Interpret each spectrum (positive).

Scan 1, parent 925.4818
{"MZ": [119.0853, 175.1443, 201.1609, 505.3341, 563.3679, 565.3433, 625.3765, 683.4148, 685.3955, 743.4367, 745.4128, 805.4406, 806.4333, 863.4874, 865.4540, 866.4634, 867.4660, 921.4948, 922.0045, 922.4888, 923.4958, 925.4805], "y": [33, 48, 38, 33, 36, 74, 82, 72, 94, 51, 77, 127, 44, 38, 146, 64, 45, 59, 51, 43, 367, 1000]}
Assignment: Mass differences fit C2H4O2 to 865.4540, C6H12O6 to 745.4128. Low-mass fragments fit 119.0853 C9H11+. Formula: undetermined. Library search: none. RT 405 s.

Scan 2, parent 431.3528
{"MZ": [81.0683, 123.0802, 134.0280, 135.0785, 149.1297, 151.0736, 152.0779, 165.0853, 177.0893, 177.1632, 191.1077, 193.1226, 203.1061, 205.1207, 217.1181, 221.1160, 307.2576, 325.2736, 384.3250, 395.3318, 413.3406, 431.3503], "y": [24, 31, 41, 24, 25, 745, 51, 25, 24, 25, 38, 41, 59, 52, 24, 90, 41, 47, 25, 26, 66, 1000], "ion": ["", "C8H11O+", "", "", "", "C9H11O2+", "", "", "", "", "", "", "C13H15O2+", "C13H17O2+", "", "C13H17O3+", "", "C20H37O3+", "", "", "C28H45O2+ (loss of H2O)", "C28H47O3+ (precursor)"]}
Assignment: Likely formula C28H46O3 ([M+H]+, ion C28H47O3+). (p = 0.82). RT 405 s.
Candidates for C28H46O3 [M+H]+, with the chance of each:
- Cc1c(O)cc2c(c1C)OC(C)(C(=O)CCC(C)CCCC(C)CCCC(C)C)CC2 (in silico): 8%
- Cc1c(O)cc2c(c1C)OC(C)(CCCC(C)CCCC(C)CCCC(C)C)CC2=O: 4%
- something else: 88%

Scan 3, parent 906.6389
{"MZ": [89.0573, 119.0818, 129.0710, 133.0847, 161.1297, 169.1004, 177.1119, 213.1587, 253.1933, 255.2301, 256.2351, 363.3068, 423.3300, 549.3264, 723.4353, 783.4453, 791.4508, 843.4781, 844.4901, 889.6122, 904.5628, 906.6370], "y": [134, 49, 38, 97, 39, 38, 61, 43, 39, 1000, 190, 92, 53, 42, 40, 59, 39, 68, 41, 40, 48, 581], "ion": ["", "", "", "C6H13O3+", "", "", "C8H17O4+", "", "", "C16H31O2+", "", "C20H43O5+", "C22H47O7+", "", "C32H67O17+", "", "", "", "", "", "", "C44H92NO17+ (precursor)"]}
Assignment: [M+NH4]+ of C44H88O17; probably CCCCCCCCCCCCCC(=O)OCCOCCOCCOCCOCCOCCOCCOCCOCCOCCOCCOCCOCCOCCOCCO or a near isomer. This scan alone may not settle the call. (p = 0.73). RT 406 s.
Candidates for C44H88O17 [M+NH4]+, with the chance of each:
- CCCCCCCCCCCCCC(=O)OCCOCCOCCOCCOCCOCCOCCOCCOCCOCCOCCOCCOCCOCCOCCO: 73%
- something else: 27%

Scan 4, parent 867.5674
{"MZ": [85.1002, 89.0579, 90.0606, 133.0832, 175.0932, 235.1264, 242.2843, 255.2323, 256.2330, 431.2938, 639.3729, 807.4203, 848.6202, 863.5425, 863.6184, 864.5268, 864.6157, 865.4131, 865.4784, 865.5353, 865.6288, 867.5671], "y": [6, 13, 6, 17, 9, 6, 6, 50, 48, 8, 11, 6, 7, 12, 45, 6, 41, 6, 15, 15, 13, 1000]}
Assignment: Low-mass fragments fit 89.0579 C4H9O2+, 85.1002 C6H13+. Possible markers: 89.0579 (polyethylene glycol unit). Formula: undetermined. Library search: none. RT 406 s.

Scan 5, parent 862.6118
{"MZ": [87.0429, 89.0581, 133.0839, 177.1122, 221.1359, 255.2319, 256.2354, 299.2556, 639.3447, 845.5750, 846.5745, 862.6110], "y": [21, 80, 94, 46, 23, 1000, 191, 21, 24, 38, 20, 401], "ion": ["", "C4H9O2+", "C6H13O3+", "C8H17O4+", "", "C16H31O2+", "", "", "", "", "", "C42H88NO16+ (precursor)"]}
Assignment: [M+NH4]+ of C42H84O16; probably CCCCCCCCCCCCCC(=O)OCCOCCOCCOCCOCCOCCOCCOCCOCCOCCOCCOCCOCCOCCO or a near isomer. (p = 0.77). RT 406 s.
Candidates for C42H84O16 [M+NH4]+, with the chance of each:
- CCCCCCCCCCCCCC(=O)OCCOCCOCCOCCOCCOCCOCCOCCOCCOCCOCCOCCOCCOCCO: 77%
- something else: 23%

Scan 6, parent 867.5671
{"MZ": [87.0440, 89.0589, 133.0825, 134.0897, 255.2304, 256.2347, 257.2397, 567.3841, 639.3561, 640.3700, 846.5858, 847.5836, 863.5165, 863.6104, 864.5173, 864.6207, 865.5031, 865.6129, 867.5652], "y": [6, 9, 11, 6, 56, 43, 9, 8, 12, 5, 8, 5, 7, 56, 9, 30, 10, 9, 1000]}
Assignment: Best ion formula, uncertain: C42H84NaO16+. Another ion of the same compound would help confirm this. RT 407 s.

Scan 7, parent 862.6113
{"MZ": [89.0582, 133.0847, 177.1097, 255.2313, 256.2346, 845.5729, 859.5633, 862.6105], "y": [75, 102, 34, 1000, 131, 30, 22, 439], "ion": ["C4H9O2+", "C6H13O3+", "", "C16H31O2+", "", "", "", "C42H88NO16+ (precursor)"]}
Assignment: [M+NH4]+ of C42H84O16; probably CCCCCCCCCCCCCC(=O)OCCOCCOCCOCCOCCOCCOCCOCCOCCOCCOCCOCCOCCOCCO or a near isomer. Class: Fatty Acyls. (p = 0.77). RT 407 s.
Candidates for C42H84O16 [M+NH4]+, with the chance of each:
- CCCCCCCCCCCCCC(=O)OCCOCCOCCOCCOCCOCCOCCOCCOCCOCCOCCOCCOCCOCCO: 77%
- something else: 23%

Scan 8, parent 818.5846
{"MZ": [89.0586, 133.0843, 177.1098, 255.2309, 256.2357, 299.2594, 757.4419, 801.5602, 818.5870], "y": [107, 63, 30, 1000, 197, 26, 26, 31, 366], "ion": ["C4H9O2+", "C6H13O3+", "", "C16H31O2+", "", "", "", "", "C40H84NO15+ (precursor)"]}
Assignment: [M+NH4]+ of C40H80O15; probably CCCCCCCCCCCCCC(=O)OCCOCCOCCOCCOCCOCCOCCOCCOCCOCCOCCOCCOCCO or a near isomer. Class: Fatty Acyls. (p = 0.78). RT 407 s.
Candidates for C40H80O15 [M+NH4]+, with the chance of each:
- CCCCCCCCCCCCCC(=O)OCCOCCOCCOCCOCCOCCOCCOCCOCCOCCOCCOCCOCCO: 78%
- something else: 22%

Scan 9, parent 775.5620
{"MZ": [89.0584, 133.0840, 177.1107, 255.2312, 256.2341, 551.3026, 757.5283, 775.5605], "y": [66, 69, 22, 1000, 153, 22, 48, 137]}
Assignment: Best ion formula, uncertain: C39H81O14+. What was isolated is the M+2 isotope of that ion. (p = 0.56). RT 409 s.

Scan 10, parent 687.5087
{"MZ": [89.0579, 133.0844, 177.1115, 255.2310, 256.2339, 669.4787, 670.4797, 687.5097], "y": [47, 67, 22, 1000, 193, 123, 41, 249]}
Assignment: Best ion formula, uncertain: C35H73O12+. What was isolated is the M+2 isotope of that ion. (p = 0.67). RT 411 s.

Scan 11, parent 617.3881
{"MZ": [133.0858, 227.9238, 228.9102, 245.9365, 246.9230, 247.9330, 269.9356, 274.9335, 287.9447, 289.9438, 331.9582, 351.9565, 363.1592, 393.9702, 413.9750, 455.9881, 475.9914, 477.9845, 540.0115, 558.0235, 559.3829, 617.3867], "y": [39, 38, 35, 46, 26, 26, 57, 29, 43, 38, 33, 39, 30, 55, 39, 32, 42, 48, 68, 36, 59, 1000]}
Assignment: Best ion formula, uncertain: C30H58NaO11+. This scan alone may not settle the call. RT 412 s.

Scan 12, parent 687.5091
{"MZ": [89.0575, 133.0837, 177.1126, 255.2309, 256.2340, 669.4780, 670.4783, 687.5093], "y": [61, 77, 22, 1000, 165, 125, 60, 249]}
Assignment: Best ion formula, uncertain: C35H73O12+. What was isolated is the M+2 isotope of that ion. (p = 0.55). RT 412 s.

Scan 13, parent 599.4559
{"MZ": [89.0585, 133.0845, 177.1113, 255.2308, 256.2341, 581.4272, 582.4279, 599.4565], "y": [26, 54, 27, 1000, 186, 190, 68, 155], "ion": ["", "", "", "C16H31O2+", "", "", "", "C40H59N2O2+ (precursor)"]}
Assignment: Best ion formula, uncertain: C40H59N2O2+. This spectrum alone may not be enough to confirm it. (p = 0.53). RT 413 s.
Candidates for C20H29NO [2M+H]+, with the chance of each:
- 2-Undecyl-4(1H)-quinolinone, CCCCCCCCCCCc1cc(=O)c2ccccc2[nH]1: 28%
- something else: 72%

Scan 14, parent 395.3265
{"MZ": [82.0638, 95.0826, 100.0743, 101.0773, 137.1333, 139.0844, 157.0952, 158.1001, 239.2395, 240.2443, 268.2645, 296.2552, 377.3239, 395.3260], "y": [52, 22, 1000, 67, 21, 107, 189, 38, 106, 21, 22, 38, 33, 535], "ion": ["C5H8N+", "", "C5H10NO+", "", "", "C7H11N2O+", "C7H13N2O2+", "", "", "", "", "", "", "C23H43N2O3+ (precursor)"]}
Assignment: Best ion formula, uncertain: C23H43N2O3+. (p = 0.78). RT 413 s.
Candidates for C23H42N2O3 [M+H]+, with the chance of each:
- CCCCCCCCCCCCCCCC(=O)NCC(=O)N1CCCC1C=O (in silico): 17%
- something else: 83%

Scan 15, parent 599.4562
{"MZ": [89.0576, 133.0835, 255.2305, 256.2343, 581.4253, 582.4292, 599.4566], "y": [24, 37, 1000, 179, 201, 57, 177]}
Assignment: Best ion formula, uncertain: C31H65O10+. What was isolated is the M+2 isotope of that ion. (p = 0.59). RT 414 s.

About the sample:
Organism or sample type: Homo sapiens
MS platform: maXis impact HD
Preparation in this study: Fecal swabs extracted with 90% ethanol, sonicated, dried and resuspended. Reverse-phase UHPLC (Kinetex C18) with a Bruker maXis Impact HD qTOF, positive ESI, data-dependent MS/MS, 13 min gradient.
Material: stool (fecal swab)
Method: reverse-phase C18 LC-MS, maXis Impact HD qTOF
Extract: 90% ethanol-water
Dataset: American Gut Phase 1 - Metabolomics
Repository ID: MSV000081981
